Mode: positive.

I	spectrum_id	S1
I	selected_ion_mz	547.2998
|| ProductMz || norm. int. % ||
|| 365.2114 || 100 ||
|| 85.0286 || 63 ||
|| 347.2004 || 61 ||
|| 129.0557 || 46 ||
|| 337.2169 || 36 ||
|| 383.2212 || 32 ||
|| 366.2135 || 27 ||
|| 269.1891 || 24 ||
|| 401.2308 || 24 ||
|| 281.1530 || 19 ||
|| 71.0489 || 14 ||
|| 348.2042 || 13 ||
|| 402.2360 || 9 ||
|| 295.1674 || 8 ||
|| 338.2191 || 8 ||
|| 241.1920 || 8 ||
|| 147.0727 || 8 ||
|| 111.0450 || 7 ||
Small ions: 111.0450 C6H7O2+, 85.0286 C4H5O2+. RT = 6.7 min

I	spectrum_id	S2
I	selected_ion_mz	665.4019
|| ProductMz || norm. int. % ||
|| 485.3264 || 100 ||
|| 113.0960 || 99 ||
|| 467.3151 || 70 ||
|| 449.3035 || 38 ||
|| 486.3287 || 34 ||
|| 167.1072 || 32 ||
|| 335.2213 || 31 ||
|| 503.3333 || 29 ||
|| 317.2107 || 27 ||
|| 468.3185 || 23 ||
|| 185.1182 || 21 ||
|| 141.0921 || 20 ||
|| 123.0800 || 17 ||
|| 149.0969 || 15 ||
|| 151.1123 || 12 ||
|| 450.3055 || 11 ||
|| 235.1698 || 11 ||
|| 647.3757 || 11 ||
Small ions: 141.0921 C8H13O2+. RT = 7.2 min

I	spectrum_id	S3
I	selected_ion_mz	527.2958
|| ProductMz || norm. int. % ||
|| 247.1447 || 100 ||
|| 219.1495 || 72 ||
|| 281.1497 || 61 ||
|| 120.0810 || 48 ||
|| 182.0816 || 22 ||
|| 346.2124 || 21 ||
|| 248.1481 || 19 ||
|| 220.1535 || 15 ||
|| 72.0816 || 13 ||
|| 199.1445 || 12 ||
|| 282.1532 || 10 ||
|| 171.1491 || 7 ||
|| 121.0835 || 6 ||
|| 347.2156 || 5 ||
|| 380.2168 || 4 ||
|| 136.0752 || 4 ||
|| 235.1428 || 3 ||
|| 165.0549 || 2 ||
Formula candidates: C30H43N2O4S+ 0.09. Small ions: 120.0810 C8H10N+, 72.0816 C4H10N+. Often a marker: 120.0810 (phenylalanine immonium); isomers are possible. RT = 6.0 min

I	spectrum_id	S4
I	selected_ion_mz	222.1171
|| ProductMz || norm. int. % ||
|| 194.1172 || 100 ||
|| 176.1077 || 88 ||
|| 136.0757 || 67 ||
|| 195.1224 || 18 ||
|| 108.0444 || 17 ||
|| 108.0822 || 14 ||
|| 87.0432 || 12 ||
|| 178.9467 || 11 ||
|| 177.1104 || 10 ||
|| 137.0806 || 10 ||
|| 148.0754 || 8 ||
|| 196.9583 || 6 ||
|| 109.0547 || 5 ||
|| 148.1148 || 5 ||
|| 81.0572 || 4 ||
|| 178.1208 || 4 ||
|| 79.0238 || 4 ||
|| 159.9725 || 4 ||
Not annotated. RT = 5.6 min

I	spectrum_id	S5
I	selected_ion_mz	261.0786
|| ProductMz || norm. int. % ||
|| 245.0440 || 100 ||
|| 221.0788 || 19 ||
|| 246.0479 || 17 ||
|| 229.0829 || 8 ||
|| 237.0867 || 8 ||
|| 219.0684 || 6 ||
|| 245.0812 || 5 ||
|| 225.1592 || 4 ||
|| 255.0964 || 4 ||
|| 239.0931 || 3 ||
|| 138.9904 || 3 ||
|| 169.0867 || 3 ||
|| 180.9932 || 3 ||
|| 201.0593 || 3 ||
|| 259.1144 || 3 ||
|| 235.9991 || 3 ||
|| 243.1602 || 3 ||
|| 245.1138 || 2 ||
Likely metal adduct ion. Estimated probability 0.61. RT = 5.7 min

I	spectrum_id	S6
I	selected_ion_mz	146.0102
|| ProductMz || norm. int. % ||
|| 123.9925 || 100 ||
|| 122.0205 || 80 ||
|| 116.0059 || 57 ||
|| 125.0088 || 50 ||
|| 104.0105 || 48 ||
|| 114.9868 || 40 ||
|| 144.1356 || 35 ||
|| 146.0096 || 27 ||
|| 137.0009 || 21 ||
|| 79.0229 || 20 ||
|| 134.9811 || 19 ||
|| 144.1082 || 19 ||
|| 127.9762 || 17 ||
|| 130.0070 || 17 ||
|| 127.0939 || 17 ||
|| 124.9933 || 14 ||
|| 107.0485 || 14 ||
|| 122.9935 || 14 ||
No confident match or formula. RT = 6.4 min

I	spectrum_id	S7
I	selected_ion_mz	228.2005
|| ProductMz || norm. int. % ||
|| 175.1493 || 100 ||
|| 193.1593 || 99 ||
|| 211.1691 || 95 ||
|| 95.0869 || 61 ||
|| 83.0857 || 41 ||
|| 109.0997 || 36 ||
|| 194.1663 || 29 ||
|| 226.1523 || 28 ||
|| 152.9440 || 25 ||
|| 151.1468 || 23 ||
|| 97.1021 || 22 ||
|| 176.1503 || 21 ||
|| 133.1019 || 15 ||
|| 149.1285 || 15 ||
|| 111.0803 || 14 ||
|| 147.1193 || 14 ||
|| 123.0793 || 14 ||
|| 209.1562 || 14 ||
No confident match or formula. RT = 7.8 min

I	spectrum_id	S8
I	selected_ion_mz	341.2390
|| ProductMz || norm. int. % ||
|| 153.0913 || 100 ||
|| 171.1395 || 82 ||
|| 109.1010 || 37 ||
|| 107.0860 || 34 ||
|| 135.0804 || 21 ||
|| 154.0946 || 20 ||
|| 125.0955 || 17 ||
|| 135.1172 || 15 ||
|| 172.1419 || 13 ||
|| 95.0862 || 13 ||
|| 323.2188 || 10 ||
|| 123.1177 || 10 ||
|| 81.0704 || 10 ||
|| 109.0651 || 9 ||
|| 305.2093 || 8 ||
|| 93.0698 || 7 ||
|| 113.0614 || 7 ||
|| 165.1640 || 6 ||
Small ions: 135.1172 C10H15+, 123.1177 C9H15+, 107.0860 C8H11+, 95.0862 C7H11+, 93.0698 C7H9+, 81.0704 C6H9+. RT = 8.2 min

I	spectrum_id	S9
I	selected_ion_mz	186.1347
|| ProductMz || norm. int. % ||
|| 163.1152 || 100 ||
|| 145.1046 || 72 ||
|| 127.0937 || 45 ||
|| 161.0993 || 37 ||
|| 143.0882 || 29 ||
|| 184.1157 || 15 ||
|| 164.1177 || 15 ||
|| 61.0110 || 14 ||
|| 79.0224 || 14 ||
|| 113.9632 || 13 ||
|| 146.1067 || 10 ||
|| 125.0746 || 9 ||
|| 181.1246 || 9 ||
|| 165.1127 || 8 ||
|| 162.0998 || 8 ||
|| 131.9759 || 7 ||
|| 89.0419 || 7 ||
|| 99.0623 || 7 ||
Unknown. RT = 5.4 min

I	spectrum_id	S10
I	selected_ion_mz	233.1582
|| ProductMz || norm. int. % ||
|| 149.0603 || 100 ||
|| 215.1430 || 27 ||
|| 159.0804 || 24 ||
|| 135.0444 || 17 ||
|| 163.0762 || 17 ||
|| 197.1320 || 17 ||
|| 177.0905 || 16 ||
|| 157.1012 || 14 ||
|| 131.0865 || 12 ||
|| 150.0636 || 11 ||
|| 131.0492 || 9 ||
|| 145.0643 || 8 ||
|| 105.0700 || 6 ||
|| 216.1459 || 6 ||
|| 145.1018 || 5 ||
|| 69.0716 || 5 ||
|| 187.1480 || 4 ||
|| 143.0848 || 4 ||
No annotation. RT = 7.8 min

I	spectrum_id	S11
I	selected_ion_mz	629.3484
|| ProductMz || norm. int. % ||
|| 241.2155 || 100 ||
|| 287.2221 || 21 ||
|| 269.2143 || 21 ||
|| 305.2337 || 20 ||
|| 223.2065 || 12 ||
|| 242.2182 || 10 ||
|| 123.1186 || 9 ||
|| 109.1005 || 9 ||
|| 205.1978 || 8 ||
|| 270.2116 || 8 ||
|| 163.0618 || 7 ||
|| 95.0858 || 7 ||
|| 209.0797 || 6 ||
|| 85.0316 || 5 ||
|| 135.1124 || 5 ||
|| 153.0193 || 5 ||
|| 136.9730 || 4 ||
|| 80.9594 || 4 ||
Small ions: 135.1124 C5H15N2O2+, 95.0858 C7H11+. RT = 6.5 min

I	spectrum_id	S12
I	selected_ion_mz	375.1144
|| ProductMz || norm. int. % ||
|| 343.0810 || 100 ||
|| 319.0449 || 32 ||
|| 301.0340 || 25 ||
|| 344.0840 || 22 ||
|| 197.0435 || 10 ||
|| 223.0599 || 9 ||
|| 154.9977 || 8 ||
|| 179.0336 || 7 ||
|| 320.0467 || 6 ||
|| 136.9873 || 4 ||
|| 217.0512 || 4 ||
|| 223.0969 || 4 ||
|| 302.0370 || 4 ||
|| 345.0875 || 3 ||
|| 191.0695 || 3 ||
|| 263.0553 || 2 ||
Likely metal adduct ion. Estimated probability 0.66. RT = 7.2 min

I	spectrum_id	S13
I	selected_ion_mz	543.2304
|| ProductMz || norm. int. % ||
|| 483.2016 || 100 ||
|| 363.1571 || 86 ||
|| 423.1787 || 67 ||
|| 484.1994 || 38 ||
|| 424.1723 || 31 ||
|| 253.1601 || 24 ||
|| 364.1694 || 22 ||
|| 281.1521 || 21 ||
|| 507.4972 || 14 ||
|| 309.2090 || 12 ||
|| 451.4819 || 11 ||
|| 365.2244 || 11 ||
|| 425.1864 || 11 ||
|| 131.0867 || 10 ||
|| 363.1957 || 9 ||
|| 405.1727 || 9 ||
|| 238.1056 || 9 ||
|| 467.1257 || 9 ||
Formula candidates: C33H32N2NaO4+ 0.29. Small ions: 131.0867 C10H11+. RT = 8.1 min

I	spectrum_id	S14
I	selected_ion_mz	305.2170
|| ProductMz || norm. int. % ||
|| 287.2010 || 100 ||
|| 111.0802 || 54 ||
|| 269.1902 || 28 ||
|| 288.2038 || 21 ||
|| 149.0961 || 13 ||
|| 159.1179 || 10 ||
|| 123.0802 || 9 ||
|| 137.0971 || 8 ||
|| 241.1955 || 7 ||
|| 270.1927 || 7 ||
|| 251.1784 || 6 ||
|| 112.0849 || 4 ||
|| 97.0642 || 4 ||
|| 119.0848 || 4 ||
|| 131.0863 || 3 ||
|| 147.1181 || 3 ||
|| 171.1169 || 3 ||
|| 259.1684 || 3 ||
Unassigned. RT = 6.9 min

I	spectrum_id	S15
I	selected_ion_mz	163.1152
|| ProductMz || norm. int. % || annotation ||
|| 163.1122 || 100 || precursor ||
|| 135.0805 || 58 || C9H11O+ (C2H4 lost) ||
|| 107.0491 || 53 || C7H7O+ (C4H8 lost) ||
|| 136.0844 || 7 ||  ||
|| 108.0531 || 4 ||  ||
|| 84.9599 || 1 ||  ||
Likely formula C11H14O ([M+H]+, ion C11H15O+). Estimated probability 0.84. RT = 7.0 min

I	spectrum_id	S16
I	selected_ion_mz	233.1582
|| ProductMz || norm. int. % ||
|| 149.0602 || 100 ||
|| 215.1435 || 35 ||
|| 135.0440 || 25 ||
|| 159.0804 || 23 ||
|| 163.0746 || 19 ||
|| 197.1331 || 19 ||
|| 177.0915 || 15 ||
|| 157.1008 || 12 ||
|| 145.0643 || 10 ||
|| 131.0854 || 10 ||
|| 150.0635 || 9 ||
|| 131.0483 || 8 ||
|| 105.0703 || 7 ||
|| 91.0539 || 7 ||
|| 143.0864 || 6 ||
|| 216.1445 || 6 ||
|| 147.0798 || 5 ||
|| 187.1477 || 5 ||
Not annotated. RT = 7.9 min

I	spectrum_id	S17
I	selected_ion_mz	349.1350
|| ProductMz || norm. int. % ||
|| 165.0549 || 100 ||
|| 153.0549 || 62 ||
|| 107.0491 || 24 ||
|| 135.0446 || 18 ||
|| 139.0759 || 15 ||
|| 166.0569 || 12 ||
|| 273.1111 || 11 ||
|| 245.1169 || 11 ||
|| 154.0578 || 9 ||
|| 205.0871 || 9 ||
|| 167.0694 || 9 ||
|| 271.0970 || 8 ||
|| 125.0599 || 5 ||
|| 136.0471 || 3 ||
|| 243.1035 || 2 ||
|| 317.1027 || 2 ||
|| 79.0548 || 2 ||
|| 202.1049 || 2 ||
Formula candidates: C16H21N4O3S+ 0.47. RT = 5.6 min

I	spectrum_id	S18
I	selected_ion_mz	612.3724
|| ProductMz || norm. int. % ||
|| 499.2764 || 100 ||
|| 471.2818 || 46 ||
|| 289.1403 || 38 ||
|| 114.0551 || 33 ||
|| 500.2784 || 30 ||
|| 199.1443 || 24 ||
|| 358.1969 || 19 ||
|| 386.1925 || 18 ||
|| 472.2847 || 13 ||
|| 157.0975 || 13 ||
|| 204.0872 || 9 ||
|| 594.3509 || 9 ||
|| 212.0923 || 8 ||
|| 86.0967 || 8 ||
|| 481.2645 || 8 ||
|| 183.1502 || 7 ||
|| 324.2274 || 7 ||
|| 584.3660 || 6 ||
Small ions: 114.0551 C5H8NO2+, 86.0967 C5H12N+. RT = 6.1 min

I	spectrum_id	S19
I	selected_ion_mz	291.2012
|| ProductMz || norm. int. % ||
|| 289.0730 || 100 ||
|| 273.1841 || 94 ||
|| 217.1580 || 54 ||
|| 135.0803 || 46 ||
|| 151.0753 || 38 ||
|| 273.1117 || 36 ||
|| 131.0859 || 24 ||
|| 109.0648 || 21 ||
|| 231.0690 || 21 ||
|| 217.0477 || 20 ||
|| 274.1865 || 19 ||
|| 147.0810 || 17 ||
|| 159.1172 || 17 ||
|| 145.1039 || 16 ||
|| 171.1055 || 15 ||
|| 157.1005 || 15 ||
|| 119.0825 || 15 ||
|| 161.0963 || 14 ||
Unknown. RT = 8.1 min

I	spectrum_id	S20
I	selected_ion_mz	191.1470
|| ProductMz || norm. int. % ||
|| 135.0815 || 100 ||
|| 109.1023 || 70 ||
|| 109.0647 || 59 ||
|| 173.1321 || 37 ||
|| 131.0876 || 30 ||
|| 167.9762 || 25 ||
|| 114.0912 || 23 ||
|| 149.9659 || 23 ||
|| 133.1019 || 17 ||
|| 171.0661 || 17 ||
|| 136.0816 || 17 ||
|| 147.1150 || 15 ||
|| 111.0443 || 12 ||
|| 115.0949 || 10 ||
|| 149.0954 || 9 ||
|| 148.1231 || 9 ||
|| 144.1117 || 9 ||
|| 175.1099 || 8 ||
No confident match or formula. RT = 6.0 min

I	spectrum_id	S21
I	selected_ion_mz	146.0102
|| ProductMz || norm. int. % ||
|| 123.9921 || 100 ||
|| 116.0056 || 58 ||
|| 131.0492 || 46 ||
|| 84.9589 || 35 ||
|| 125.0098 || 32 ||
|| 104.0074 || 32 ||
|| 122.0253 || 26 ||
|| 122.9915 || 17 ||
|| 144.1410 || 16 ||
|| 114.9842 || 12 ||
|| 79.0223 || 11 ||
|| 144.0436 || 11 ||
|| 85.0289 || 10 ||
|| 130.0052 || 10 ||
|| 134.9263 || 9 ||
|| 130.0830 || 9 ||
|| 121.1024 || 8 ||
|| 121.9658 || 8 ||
Unassigned. RT = 5.7 min

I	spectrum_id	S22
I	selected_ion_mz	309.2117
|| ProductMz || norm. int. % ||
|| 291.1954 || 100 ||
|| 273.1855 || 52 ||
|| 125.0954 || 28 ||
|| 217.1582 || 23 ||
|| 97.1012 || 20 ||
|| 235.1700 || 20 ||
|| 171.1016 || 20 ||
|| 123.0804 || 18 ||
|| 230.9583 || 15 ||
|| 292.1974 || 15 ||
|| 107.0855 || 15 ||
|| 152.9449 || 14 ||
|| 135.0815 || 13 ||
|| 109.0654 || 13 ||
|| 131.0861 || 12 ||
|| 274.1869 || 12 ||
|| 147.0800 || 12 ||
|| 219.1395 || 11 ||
Small ions: 131.0861 C10H11+, 107.0855 C8H11+, 97.1012 C7H13+. RT = 8.1 min

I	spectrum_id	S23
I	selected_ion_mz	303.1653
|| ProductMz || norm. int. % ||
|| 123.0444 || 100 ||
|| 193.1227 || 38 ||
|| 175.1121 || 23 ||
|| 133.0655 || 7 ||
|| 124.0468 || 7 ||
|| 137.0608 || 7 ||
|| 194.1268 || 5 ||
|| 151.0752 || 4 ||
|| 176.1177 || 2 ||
Formula candidates: C15H27O4S+ 0.11. RT = 7.7 min

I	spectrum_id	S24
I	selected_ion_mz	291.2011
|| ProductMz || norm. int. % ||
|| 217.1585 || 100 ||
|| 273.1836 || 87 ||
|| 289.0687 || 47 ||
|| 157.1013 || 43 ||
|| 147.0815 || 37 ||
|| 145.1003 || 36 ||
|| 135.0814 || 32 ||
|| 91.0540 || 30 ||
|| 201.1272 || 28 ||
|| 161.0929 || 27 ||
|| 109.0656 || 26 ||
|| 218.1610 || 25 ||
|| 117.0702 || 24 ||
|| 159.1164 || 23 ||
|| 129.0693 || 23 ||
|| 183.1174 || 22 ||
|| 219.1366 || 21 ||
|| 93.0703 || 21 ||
Small ions: 91.0540 C7H7+. Often a marker: 91.0540 (benzyl or tropylium); isomers are possible. RT = 8.2 min

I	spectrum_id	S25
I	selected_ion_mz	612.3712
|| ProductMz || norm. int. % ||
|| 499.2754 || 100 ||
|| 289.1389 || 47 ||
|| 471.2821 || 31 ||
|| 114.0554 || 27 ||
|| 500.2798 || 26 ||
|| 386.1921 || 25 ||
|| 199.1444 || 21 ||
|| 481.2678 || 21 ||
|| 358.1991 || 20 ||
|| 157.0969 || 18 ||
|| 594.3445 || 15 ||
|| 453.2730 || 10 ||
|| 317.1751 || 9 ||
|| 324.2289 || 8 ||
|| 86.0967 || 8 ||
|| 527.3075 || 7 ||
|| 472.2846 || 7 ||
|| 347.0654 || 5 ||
Small ions: 114.0554 C5H8NO2+, 86.0967 C5H12N+. RT = 6.2 min

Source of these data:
MS platform: Maxis II HD Bruker q-TOF
Material: NIH natural products library plate 15
Method: filtering window 5 Da
Data set: Filtering window from 0.5 to 10 Da - NIH natural products plate 15
